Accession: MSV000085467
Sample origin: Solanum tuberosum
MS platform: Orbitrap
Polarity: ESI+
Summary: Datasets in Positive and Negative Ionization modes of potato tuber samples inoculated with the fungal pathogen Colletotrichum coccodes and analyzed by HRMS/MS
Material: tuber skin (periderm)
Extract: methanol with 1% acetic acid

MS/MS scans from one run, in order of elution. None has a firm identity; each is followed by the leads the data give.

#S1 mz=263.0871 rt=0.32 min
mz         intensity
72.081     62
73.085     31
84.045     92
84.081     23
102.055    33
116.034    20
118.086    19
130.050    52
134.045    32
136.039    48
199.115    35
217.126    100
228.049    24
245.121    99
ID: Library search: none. Formula: undetermined. Neutral losses: H2O + NH3 to 228.049, C5H7NO3 to 134.045. By mass alone: 130.050 C5H8NO3+, 118.086 C5H12NO2+, 116.034 C4H6NO3+, 102.055 C4H8NO2+, 84.081 C5H10N+, 84.045 C4H6NO+, 72.081 C4H10N+. Possible markers: 84.081 (lysine or pipecolate immonium), 84.045 (glutamate or glutamine fragment).

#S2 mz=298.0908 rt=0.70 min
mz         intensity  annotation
67.975     3
77.072     4
91.054     3
123.045    6          C7H7O2+ loss of C4H10NNaO5
136.062    37
136.076    20         C8H10NO+ loss of C3H7NaO6
166.084    100        C7H13NNaO2+ loss of C4H4O5
212.090    17         C8H15NNaO4+ loss of C3H2O3
222.112    5
252.087    10
254.102    4          C10H17NNaO5+ loss of CO2
285.970    3
298.090    58         C11H17NNaO7+ precursor
ID: Tentative composition C11H17NNaO7+. Class: Carboxylic acids and derivatives.

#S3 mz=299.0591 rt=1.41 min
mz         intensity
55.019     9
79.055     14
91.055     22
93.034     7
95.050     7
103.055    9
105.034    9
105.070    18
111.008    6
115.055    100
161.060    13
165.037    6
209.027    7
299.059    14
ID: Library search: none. Tentative formulas, best first: C13H15O6S+ 0.67. If right, neutral C13H14O6S, [M+H]+. If C13H15O6S+: fragment formulas: 209.027 C10H9O3S+, 165.037 C9H9OS+, 161.060 C10H9O2+, 115.055 C9H7+, 111.008 C5H3O3+, 105.070 C8H9+, 105.034 C7H5O+, 103.055 C8H7+, 95.050 C6H7O+, 93.034 C6H5O+, 91.055 C7H7+, 79.055 C6H7+, 55.019 C3H3O+.

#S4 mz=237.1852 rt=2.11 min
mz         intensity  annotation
81.070     51         C6H9+ loss of C9H16O2
93.071     62         C7H9+ loss of C8H16O2
95.086     47         C7H11+ loss of C8H14O2
105.070    65         C8H9+ loss of C7H16O2
107.086    70         C8H11+ loss of C7H14O2
109.102    74         C8H13+ loss of C7H12O2
121.102    40         C9H13+ loss of C6H12O2
135.117    84         C10H15+ loss of C5H10O2
149.133    64         C11H17+ loss of C4H8O2
176.047    54
189.164    54         C14H21+ loss of CH4O2
193.050    56
222.052    42
237.185    100        C15H25O2+ precursor
ID: Likely formula C15H24O2 ([M+H]+, ion C15H25O2+).
Structure candidates for C15H24O2 [M+H]+, most likely first: Epilubimin, C=C(C)C1CCC2(C1)C(C)CC(O)CC2C=O 0.20; CC(C)=CCCC(C)C12C=CC(C)(CC1)OO2 0.09; CC1(CO)CCCC2(C)C3=C(CCC12)COC3 0.03; not listed 0.68

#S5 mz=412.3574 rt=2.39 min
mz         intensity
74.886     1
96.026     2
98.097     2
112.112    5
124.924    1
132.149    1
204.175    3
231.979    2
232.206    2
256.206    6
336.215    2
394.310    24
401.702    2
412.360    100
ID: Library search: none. Formula: undetermined. By mass alone: 112.112 C7H14N+, 98.097 C6H12N+.

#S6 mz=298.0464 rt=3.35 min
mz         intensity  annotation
56.081     2
112.839    3
124.022    5          C6H6NS+ loss of C9H6N2S
131.060    4          C8H7N2+ loss of C7H5NS2
132.068    19         C8H8N2+•
160.950    3
163.032    12         C8H7N2S+ loss of C7H5NS
165.978    7          C7H4NS2+ loss of C8H8N2
197.796    3
258.086    3
298.046    100        C15H12N3S2+ precursor
ID: Likely formula C15H11N3S2 ([M+H]+, ion C15H12N3S2+).

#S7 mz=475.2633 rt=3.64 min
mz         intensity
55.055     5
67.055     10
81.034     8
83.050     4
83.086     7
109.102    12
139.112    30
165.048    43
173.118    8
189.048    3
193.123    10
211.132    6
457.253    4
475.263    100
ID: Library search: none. Tentative formulas, best first: C26H39N2O4S+ 0.51. If right, neutral C26H38N2O4S, [M+H]+. If C26H39N2O4S+: peaks explained: 457.253 C26H37N2O3S+, 211.132 C12H19O3+, 193.123 C12H17O2+, 189.048 C10H9N2S+, 173.118 C9H17O3+, 165.048 C8H9N2S+, 139.112 C9H15O+, 109.102 C8H13+, 83.086 C6H11+, 83.050 C5H7O+, 81.034 C5H5O+, 67.055 C5H7+, 55.055 C4H7+.

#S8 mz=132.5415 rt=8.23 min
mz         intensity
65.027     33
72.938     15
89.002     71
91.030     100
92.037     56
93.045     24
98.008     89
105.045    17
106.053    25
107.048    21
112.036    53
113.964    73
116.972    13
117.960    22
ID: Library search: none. Formula: undetermined.

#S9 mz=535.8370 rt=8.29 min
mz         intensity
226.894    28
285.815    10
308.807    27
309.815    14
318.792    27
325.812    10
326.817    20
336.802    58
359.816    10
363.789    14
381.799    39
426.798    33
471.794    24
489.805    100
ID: Reads as inorganic or metal-containing ion.
